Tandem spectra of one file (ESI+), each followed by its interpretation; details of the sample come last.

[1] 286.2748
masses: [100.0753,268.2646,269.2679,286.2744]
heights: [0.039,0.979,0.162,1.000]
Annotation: Ion formula C17H36NO2+; adduct and structure open. Retention time: 5.9 min.

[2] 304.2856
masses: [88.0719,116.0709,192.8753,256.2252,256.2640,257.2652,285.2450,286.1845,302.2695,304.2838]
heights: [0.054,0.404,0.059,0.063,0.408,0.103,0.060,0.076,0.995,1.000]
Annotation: Tentative composition C17H38NO3+. A better scan would help confirm this. Retention time: 6.0 min.

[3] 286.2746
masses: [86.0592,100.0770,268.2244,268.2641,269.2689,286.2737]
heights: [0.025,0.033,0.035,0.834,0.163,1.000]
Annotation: Likely formula C17H35NO2 ([M+H]+, ion C17H36NO2+). A better scan would help confirm this. Retention time: 6.0 min.
Peak assignments: 268.2641 = C17H34NO+; 286.2737 = C17H36NO2+ (precursor)

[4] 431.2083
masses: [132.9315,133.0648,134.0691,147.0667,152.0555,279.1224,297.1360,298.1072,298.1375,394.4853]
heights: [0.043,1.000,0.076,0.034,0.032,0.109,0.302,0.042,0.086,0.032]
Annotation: Tentative composition C25H27N4O3+. Retention time: 5.9 min.
Peak assignments: 133.0648 = C9H9O+; 297.1360 = C18H19NO3+•

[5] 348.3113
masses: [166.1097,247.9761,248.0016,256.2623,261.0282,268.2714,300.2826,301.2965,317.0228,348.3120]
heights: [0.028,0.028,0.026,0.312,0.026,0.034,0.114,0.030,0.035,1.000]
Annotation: Tentative composition C19H42NO4+. Retention time: 5.9 min.

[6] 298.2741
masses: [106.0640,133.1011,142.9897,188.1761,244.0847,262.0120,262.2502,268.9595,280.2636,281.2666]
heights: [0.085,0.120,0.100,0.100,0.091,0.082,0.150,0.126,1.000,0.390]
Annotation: Likely formula C18H35NO2 ([M+H]+, ion C18H36NO2+). Retention time: 6.0 min.
Candidates for C18H35NO2 [M+H]+, with the chance of each: Cassine, CC(=O)CCCCCCCCCCC1CCC(O)C(C)N1 (8%); other (92%)
Peak assignments: 133.1011 = C10H13+; 280.2636 = C18H34NO+

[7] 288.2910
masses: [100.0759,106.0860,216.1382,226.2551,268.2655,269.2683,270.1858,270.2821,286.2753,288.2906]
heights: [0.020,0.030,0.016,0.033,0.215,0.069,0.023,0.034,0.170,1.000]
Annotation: Ion formula C17H38NO2+; adduct and structure open. A better scan would help confirm this. Retention time: 5.9 min.

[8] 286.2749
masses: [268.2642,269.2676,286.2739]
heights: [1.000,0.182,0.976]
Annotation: Likely formula C17H35NO2 ([M+H]+, ion C17H36NO2+). A better scan would help confirm this. Retention time: 6.0 min.
Peak assignments: 268.2642 = C17H34NO+; 286.2739 = C17H36NO2+ (precursor)

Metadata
Species: Mus musculus
Mass spectrometer: maXis
Sample: treatment: poly I:C, Streptococcus; material: fetal intestine
Data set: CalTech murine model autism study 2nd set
